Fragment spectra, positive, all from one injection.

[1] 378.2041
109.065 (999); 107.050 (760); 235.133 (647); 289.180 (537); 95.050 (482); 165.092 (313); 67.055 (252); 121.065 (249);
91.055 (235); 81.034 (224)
Fragments with one fitting formula: 121.065 C8H9O+, 109.065 C7H9O+, 107.050 C7H7O+, 95.050 C6H7O+, 91.055 C7H7+, 81.034 C5H5O+. Possible markers: 91.055 (benzyl or tropylium). No formula scored well. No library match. Collision energy 27.5.

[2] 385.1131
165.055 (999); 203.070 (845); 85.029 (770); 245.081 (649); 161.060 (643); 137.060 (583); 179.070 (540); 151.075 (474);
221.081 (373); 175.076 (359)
C17H21O10+; most likely C17H20O10 as [M+H]+. No structure assigned. Collision energy 27.5.
Peak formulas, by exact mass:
  85.029 = C4H5O2+
  137.060 = C8H9O2+
  151.075 = C9H11O2+
  161.060 = C10H9O2+
  165.055 = C9H9O3+
  175.076 = C11H11O2+
  179.070 = C10H11O3+
  203.070 = C12H11O3+ loss of C5H10O7
  221.081 = C12H13O4+ loss of C5H8O6
  245.081 = C14H13O4+ loss of C3H8O6

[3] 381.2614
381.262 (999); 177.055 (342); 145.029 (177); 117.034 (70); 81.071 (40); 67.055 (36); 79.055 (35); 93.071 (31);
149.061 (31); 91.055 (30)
Fragments with one fitting formula: 93.071 C7H9+, 91.055 C7H7+. Tentative formulas, best first: C20H38NaO5+ (74% of fragment height). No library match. Collision energy 27.5.

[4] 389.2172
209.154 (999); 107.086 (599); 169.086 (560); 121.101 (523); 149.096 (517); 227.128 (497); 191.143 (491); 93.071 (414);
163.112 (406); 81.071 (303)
Precursor loses C6H12O6 to 209.154. Fragments with one fitting formula: 163.112 C11H15O+, 149.096 C10H13O+, 121.101 C9H13+, 107.086 C8H11+, 93.071 C7H9+, 81.071 C6H9+. No formula scored well. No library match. Collision energy 27.5.

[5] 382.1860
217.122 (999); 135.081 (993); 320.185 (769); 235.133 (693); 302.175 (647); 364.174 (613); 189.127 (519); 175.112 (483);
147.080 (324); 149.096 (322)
C19H28NO7+; most likely C19H27NO7 as [M+H]+. No structure assigned. Collision energy 27.5.
Peak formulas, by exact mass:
  135.081 = C9H11O+
  147.080 = C10H11O+
  149.096 = C10H13O+
  175.112 = C12H15O+
  189.127 = C13H17O+ loss of C6H11NO6
  217.122 = C14H17O2+ loss of C5H11NO5
  235.133 = C14H19O3+ loss of C5H9NO4

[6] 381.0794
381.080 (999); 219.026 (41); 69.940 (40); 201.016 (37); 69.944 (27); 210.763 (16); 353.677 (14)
Best ion formula, uncertain: C15H18NaO10+. Collision energy 27.5.

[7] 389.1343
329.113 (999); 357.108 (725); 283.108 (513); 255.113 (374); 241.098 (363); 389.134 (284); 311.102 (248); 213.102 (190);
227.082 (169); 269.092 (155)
C19H21N2O7+; most likely C19H20N2O7 as [M+H]+. No structure assigned. Collision energy 27.5.
Peak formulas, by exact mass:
  213.102 = C13H13N2O+ loss of C6H8O6
  227.082 = C13H11N2O2+ loss of C6H10O5
  241.098 = C14H13N2O2+ loss of C5H8O5
  255.113 = C15H15N2O2+ loss of C4H6O5
  269.092 = C15H13N2O3+ loss of C4H8O4
  329.113 = C17H17N2O5+ loss of C2H4O2
  389.134 = C19H21N2O7+ (precursor)

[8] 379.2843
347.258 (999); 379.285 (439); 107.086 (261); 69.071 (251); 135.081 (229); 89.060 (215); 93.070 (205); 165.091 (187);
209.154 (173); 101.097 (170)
C23H39O4+; most likely C23H38O4 as [M+H]+. No structure assigned. Collision energy 27.5.
Peak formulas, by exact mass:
  69.071 = C5H9+
  93.070 = C7H9+
  101.097 = C6H13O+
  107.086 = C8H11+
  135.081 = C9H11O+
  165.091 = C10H13O2+
  209.154 = C13H21O2+ loss of C10H18O2
  379.285 = C23H39O4+ (precursor)

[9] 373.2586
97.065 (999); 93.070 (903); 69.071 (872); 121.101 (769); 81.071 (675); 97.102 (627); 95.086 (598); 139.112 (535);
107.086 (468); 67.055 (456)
Best ion formula, uncertain: C20H37O6+. Collision energy 27.5.
Peak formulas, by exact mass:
  67.055 = C5H7+
  69.071 = C5H9+
  81.071 = C6H9+
  93.070 = C7H9+
  95.086 = C7H11+
  97.065 = C6H9O+
  97.102 = C7H13+
  107.086 = C8H11+
  121.101 = C9H13+
  139.112 = C9H15O+

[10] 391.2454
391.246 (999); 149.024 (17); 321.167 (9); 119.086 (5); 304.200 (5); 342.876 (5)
C21H36NaO5+; most likely C21H36O5 as [M+Na]+. No structure assigned. Collision energy 27.5.
Peak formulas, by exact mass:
  119.086 = C9H11+
  149.024 = C8H5O3+
  321.167 = C16H26NaO5+ loss of C5H10
  391.246 = C21H36NaO5+ (precursor)
Structure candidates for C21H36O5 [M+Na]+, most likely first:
  10% CCCCCCCc1ccc(OCCOCCOCCOCCO)cc1 (in silico)
  4% OCCCCCCCCCc1ccc(OCCOCCOCCO)cc1 (in silico)
  86% none of these

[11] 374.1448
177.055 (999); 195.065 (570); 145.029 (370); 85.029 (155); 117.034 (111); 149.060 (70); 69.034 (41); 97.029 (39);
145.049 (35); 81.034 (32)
[M+NH4]+ of C16H20O9; a weak lead is COc1cc(C=CC(=O)O)ccc1OC1OC(CO)C(O)C(O)C1O or something close to it. Likely class: Organooxygen compounds. Collision energy 27.5.
Peak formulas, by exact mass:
  69.034 = C4H5O+
  85.029 = C4H5O2+
  117.034 = C8H5O+
  145.029 = C9H5O2+
  149.060 = C9H9O2+
  177.055 = C10H9O3+ loss of C6H15NO6
  195.065 = C10H11O4+ loss of C6H13NO5
Structure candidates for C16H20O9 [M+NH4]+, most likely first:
  61% COc1cc(C=CC(=O)O)ccc1OC1OC(CO)C(O)C(O)C1O
  12% Feruloyl Hexoside, COc1cc(C=CC(=O)OC2OC(CO)C(O)C(O)C2O)ccc1O
  27% none of these

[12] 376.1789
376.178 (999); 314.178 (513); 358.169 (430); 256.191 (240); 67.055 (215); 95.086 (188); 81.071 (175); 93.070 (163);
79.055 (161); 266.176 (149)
Best ion formula, uncertain: C17H30NO6S+. Collision energy 27.5.
Peak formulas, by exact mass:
  67.055 = C5H7+
  79.055 = C6H7+
  81.071 = C6H9+
  93.070 = C7H9+
  95.086 = C7H11+
  256.191 = C14H26NO3+ loss of C3H4O3S
  266.176 = C15H24NO3+ loss of C2H6O3S
  358.169 = C17H28NO5S+ loss of H2O
  376.178 = C17H30NO6S+ (precursor)

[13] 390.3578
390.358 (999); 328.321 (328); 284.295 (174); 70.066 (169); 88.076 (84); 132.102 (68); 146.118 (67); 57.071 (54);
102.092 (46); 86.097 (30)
Likely CCCCCCCCCCCCCCN(CCOCCO)CCOCCO or a close isomer (C22H47NO4, [M+H]+). Likely class: Organonitrogen compounds. Collision energy 27.5.
Peak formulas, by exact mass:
  57.071 = C4H9+
  70.066 = C4H8N+
  86.097 = C5H12N+
  88.076 = C4H10NO+
  102.092 = C5H12NO+
  132.102 = C6H14NO2+
  146.118 = C7H16NO2+
  284.295 = C18H38NO+ loss of C4H10O3
  328.321 = C20H42NO2+ loss of C2H6O2
  390.358 = C22H48NO4+ (precursor)
Structure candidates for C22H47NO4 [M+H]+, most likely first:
  75% CCCCCCCCCCCCCCN(CCOCCO)CCOCCO
  25% none of these

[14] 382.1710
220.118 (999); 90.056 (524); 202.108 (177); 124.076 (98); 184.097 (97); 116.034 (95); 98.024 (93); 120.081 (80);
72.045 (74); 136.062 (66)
[M+H]+ of C15H27NO10; a weak lead is CC(C)(COC1OC(CO)C(O)C(O)C1O)C(O)C(=O)NCCC(=O)O or something close to it. Collision energy 27.5.
Peak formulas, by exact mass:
  72.045 = C3H6NO+
  90.056 = C3H8NO2+
  98.024 = C4H4NO2+
  116.034 = C4H6NO3+
  120.081 = C8H10N+
  124.076 = C7H10NO+
  184.097 = C9H14NO3+ loss of C6H14O7
  202.108 = C9H16NO4+ loss of C6H12O6
  220.118 = C9H18NO5+ loss of C6H10O5
Structure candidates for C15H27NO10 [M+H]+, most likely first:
  23% CC(C)(COC1OC(CO)C(O)C(O)C1O)C(O)C(=O)NCCC(=O)O
  77% none of these

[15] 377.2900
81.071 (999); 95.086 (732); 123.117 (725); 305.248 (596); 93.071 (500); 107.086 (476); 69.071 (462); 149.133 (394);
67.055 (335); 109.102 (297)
C20H41O6+; most likely C20H40O6 as [M+H]+. No structure assigned. Collision energy 27.5.
Peak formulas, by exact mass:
  67.055 = C5H7+
  69.071 = C5H9+
  81.071 = C6H9+
  93.071 = C7H9+
  95.086 = C7H11+
  107.086 = C8H11+
  109.102 = C8H13+
  123.117 = C9H15+
  149.133 = C11H17+
  305.248 = C20H33O2+ loss of H8O4

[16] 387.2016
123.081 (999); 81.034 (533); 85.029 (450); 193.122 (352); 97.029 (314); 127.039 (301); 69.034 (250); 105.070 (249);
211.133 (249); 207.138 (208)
C19H31O8+; most likely C19H30O8 as [M+H]+. No structure assigned. Collision energy 27.5.
Peak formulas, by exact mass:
  69.034 = C4H5O+
  81.034 = C5H5O+
  85.029 = C4H5O2+
  97.029 = C5H5O2+
  105.070 = C8H9+
  123.081 = C8H11O+
  127.039 = C6H7O3+
  193.122 = C12H17O2+ loss of C7H14O6
  207.138 = C13H19O2+ loss of C6H12O6
  211.133 = C12H19O3+ loss of C7H12O5

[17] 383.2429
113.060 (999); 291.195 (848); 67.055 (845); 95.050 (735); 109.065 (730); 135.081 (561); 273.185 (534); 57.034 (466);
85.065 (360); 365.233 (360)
C21H35O6+; most likely C21H34O6 as [M+H]+. No structure assigned. Collision energy 27.5.
Peak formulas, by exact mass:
  57.034 = C3H5O+
  67.055 = C5H7+
  85.065 = C5H9O+
  95.050 = C6H7O+
  109.065 = C7H9O+
  113.060 = C6H9O2+
  135.081 = C9H11O+
  273.185 = C18H25O2+ loss of C3H10O4
  365.233 = C21H33O5+ loss of H2O

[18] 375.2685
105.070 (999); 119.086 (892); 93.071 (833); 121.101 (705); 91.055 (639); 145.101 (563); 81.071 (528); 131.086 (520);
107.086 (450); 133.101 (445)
Best ion formula, uncertain: C27H35O+. Collision energy 27.5.
Peak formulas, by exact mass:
  81.071 = C6H9+
  91.055 = C7H7+
  93.071 = C7H9+
  105.070 = C8H9+
  107.086 = C8H11+
  119.086 = C9H11+
  121.101 = C9H13+
  131.086 = C10H11+
  133.101 = C10H13+
  145.101 = C11H13+
Structure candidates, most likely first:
  13% 3-hydroxy-10'-apo-alpha-carotenal, CC(C=CC=O)=CC=CC=C(C)C=CC=C(C)C=CC1C(C)=CC(O)CC1(C)C as [M+H-H2O]+
  9% CC(C=CC=O)=CC=CC=C(C)C=CC=C(C)C=CC1C(C)=CC=CC1(C)C as [M+H]+ (in silico)
  78% none of these

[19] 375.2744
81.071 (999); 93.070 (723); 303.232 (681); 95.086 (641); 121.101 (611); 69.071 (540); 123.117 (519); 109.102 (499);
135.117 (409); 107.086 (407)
C20H39O6+; most likely C20H38O6 as [M+H]+. No structure assigned. Collision energy 27.5.
Peak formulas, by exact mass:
  69.071 = C5H9+
  81.071 = C6H9+
  93.070 = C7H9+
  95.086 = C7H11+
  107.086 = C8H11+
  109.102 = C8H13+
  121.101 = C9H13+
  123.117 = C9H15+
  135.117 = C10H15+
  303.232 = C20H31O2+ loss of H8O4

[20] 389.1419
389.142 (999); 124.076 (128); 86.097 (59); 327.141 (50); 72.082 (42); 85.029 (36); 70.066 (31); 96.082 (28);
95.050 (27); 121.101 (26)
Fragments with one fitting formula: 124.076 C7H10NO+, 121.101 C9H13+, 96.082 C6H10N+, 95.050 C6H7O+, 86.097 C5H12N+, 85.029 C4H5O2+, 72.082 C4H10N+. Possible markers: 86.097 (leucine or isoleucine immonium). No formula scored well. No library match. Collision energy 27.5.

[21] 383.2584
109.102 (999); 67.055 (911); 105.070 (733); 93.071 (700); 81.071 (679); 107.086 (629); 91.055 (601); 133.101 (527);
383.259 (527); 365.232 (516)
C25H35O3+; most likely C25H34O3 as [M+H]+. No structure assigned. Collision energy 27.5.
Peak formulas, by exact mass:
  67.055 = C5H7+
  81.071 = C6H9+
  91.055 = C7H7+
  93.071 = C7H9+
  105.070 = C8H9+
  107.086 = C8H11+
  109.102 = C8H13+
  133.101 = C10H13+
  383.259 = C25H35O3+ (precursor)
Structure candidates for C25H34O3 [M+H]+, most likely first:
  25% 5,6-epoxy-3-hydroxy-5,6-dihydro-12'-apo-beta-caroten-12'-al, CC(C=O)=CC=CC=C(C)C=CC=C(C)C=CC12OC1(C)CC(O)CC2(C)C
  4% CC(C=O)=CC=CC=C(C)C=CC=C(C)C=C=C1C(C)(C)CC(O)CC1(C)O
  3% CC(C=CC=C(C)C=CC1=C(C)C(=O)C(O)CC1(C)C)=CC=CC=C(C)CO (in silico)
  68% none of these

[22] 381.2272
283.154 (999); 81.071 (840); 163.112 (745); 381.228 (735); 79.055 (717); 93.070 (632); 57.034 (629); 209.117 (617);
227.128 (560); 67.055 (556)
The ion is C21H33O6+. Collision energy 27.5.
Peak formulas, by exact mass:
  57.034 = C3H5O+
  67.055 = C5H7+
  79.055 = C6H7+
  81.071 = C6H9+
  93.070 = C7H9+
  163.112 = C11H15O+
  209.117 = C12H17O3+ loss of C9H16O3
  227.128 = C12H19O4+ loss of C9H14O2
  381.228 = C21H33O6+ (precursor)

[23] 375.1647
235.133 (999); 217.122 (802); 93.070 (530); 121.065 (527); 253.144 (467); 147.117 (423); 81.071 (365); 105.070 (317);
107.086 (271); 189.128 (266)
[M+H]+ of C17H26O9; a weak lead is CC(CC=CCC(C)C(CC(=O)O)OC(=O)CC(=O)O)C(O)CC(=O)O or something close to it. Collision energy 27.5.
Peak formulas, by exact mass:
  81.071 = C6H9+
  93.070 = C7H9+
  105.070 = C8H9+
  107.086 = C8H11+
  121.065 = C8H9O+
  147.117 = C11H15+
  189.128 = C13H17O+ loss of C4H10O8
  217.122 = C14H17O2+ loss of C3H10O7
  235.133 = C14H19O3+ loss of C3H8O6
  253.144 = C14H21O4+ loss of C3H6O5
Structure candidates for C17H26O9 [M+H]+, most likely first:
  65% CC(CC=CCC(C)C(CC(=O)O)OC(=O)CC(=O)O)C(O)CC(=O)O
  3% CC(O)(O)C1CC(=O)C(CCCCCCC(=O)OCC(=O)O)C1C(=O)O
  32% none of these

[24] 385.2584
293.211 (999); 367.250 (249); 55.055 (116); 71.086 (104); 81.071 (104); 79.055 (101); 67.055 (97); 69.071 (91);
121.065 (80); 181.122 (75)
The ion is C21H37O6+. Collision energy 27.5.

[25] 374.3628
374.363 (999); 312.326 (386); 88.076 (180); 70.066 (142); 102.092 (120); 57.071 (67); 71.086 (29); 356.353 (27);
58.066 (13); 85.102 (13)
The ion is C22H48NO3+. Collision energy 27.5.
Peak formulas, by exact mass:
  57.071 = C4H9+
  70.066 = C4H8N+
  71.086 = C5H11+
  88.076 = C4H10NO+
  102.092 = C5H12NO+
  356.353 = C22H46NO2+ loss of H2O
  374.363 = C22H48NO3+ (precursor)

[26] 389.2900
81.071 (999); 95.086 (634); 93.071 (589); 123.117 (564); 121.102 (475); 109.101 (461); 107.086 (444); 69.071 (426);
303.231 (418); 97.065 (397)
A weak lead: MG 18:1;O2, C21H40O6, [M+H]+. Collision energy 27.5.
Peak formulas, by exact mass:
  69.071 = C5H9+
  81.071 = C6H9+
  93.071 = C7H9+
  95.086 = C7H11+
  97.065 = C6H9O+
  107.086 = C8H11+
  109.101 = C8H13+
  121.102 = C9H13+
  123.117 = C9H15+

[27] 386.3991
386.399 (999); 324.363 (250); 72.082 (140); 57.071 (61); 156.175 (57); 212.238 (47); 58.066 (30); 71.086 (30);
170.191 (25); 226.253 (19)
C24H52NO2+; most likely C24H51NO2 as [M+H]+. No structure assigned. Collision energy 27.5.
Peak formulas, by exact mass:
  57.071 = C4H9+
  58.066 = C3H8N+
  71.086 = C5H11+
  72.082 = C4H10N+
  156.175 = C10H22N+
  170.191 = C11H24N+
  212.238 = C14H30N+ loss of C10H22O2
  226.253 = C15H32N+ loss of C9H20O2
  386.399 = C24H52NO2+ (precursor)

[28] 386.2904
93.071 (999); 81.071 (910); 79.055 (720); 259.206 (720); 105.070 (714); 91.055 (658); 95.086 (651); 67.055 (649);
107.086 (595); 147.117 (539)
A weak lead: MG 18:3;O, C21H36O5, [M+NH4]+. Collision energy 27.5.
Peak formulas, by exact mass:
  67.055 = C5H7+
  79.055 = C6H7+
  81.071 = C6H9+
  91.055 = C7H7+
  93.071 = C7H9+
  95.086 = C7H11+
  105.070 = C8H9+
  107.086 = C8H11+
  147.117 = C11H15+
  259.206 = C18H27O+ loss of C3H13NO4

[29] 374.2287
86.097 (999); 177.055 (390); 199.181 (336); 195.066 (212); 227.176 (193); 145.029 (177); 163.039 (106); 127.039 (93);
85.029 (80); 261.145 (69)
[M+H]+ of C17H31N3O6; a weak lead is Leu-Ile-Glu, CCC(C)C(NC(=O)C(N)CC(C)C)C(=O)NC(CCC(=O)O)C(=O)O or something close to it. Collision energy 27.5.
Peak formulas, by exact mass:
  85.029 = C4H5O2+
  86.097 = C5H12N+
  127.039 = C6H7O3+
  145.029 = C9H5O2+
  163.039 = C9H7O3+
  177.055 = C10H9O3+ loss of C7H23N3O3
  195.066 = C10H11O4+ loss of C7H21N3O2
  199.181 = C11H23N2O+ loss of C6H9NO5
  227.176 = C12H23N2O2+ loss of C5H9NO4
  261.145 = C11H21N2O5+ loss of C6H11NO
Structure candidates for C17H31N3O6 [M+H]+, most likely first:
  16% Ile-Ile-Glu, CCC(C)C(N)C(=O)NC(C(=O)NC(CCC(=O)O)C(=O)O)C(C)CC
  12% Leu-Leu-Glu, CC(C)CC(N)C(=O)NC(CC(C)C)C(=O)NC(CCC(=O)O)C(=O)O
  9% Ile-Leu-Glu, CCC(C)C(N)C(=O)NC(CC(C)C)C(=O)NC(CCC(=O)O)C(=O)O
  6% Leu-Ile-Glu, CCC(C)C(NC(=O)C(N)CC(C)C)C(=O)NC(CCC(=O)O)C(=O)O
  57% none of these

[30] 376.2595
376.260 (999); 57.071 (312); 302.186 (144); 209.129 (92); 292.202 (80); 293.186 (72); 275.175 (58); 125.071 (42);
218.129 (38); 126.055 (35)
[M+H]+ of C21H33N3O3, probably CC(C)(C)C(=O)Nc1cc(NC(=O)C(C)(C)C)cc(NC(=O)C(C)(C)C)c1. Likely class: Benzene and substituted derivatives. Collision energy 27.5.
Peak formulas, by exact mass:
  57.071 = C4H9+
  125.071 = C6H9N2O+
  126.055 = C6H8NO2+
  209.129 = C11H17N2O2+ loss of C10H17NO
  218.129 = C12H16N3O+ loss of C9H18O2
  292.202 = C16H26N3O2+ loss of C5H8O
  302.186 = C17H24N3O2+ loss of C4H10O
  376.260 = C21H34N3O3+ (precursor)
Structure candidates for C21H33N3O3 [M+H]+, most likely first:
  75% CC(C)(C)C(=O)Nc1cc(NC(=O)C(C)(C)C)cc(NC(=O)C(C)(C)C)c1
  25% none of these

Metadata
Study organism: Canna indica
MS platform: Q Exactive
Study: Reference metabolome of Canna indica, several tissues, redundant spectra removed
